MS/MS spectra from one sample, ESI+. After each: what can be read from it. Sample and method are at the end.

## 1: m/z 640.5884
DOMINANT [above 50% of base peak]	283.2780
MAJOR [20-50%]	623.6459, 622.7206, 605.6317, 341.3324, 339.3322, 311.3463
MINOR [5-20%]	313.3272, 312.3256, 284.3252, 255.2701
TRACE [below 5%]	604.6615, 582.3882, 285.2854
Ion formula probably C39H78NO5+. Some main peaks are unassigned, so the spectrum may be mixed. tR 1457 s.

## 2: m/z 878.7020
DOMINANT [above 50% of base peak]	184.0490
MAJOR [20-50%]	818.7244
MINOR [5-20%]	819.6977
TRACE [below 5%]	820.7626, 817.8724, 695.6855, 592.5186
Ion formula probably C52H97NO7P+. This scan alone may not settle the call. Estimated probability 0.77. tR 1439 s.

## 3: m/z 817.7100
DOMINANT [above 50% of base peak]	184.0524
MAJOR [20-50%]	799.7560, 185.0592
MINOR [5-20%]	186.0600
Ion formula probably C47H96N2O6P+. The selected precursor is its M+2 isotope peak. Estimated probability 0.54. tR 1452 s.

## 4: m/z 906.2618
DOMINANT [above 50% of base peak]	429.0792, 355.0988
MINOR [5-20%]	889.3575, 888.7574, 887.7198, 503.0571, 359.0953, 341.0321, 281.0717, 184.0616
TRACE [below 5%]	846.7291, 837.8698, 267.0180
Reads as siloxane background ion. This scan alone may not settle the call. Estimated probability 0.93. tR 1450 s.

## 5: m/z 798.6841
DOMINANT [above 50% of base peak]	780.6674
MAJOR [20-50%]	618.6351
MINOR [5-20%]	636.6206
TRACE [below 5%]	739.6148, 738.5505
The ion is C47H92NO8+. This scan alone may not settle the call. tR 1440 s.

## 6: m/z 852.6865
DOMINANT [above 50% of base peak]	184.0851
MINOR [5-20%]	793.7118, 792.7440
Ion formula probably C50H95NO7P+. This scan alone may not settle the call. tR 1436 s.

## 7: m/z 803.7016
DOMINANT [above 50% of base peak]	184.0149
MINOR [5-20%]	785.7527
Ion formula probably C46H96N2O6P+. This scan alone may not settle the call. tR 1446 s.

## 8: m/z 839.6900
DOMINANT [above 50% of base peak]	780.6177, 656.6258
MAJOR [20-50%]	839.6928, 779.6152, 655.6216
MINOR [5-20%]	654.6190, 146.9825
The ion is C47H95N2NaO6P+. The selected precursor is its M+2 isotope peak. Estimated probability 0.92. tR 1454 s.

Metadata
Acquired on: LTQ Velos ETD
Method: LC-MS/MS lipidomics, positive mode
Run type: pooled QC
Project: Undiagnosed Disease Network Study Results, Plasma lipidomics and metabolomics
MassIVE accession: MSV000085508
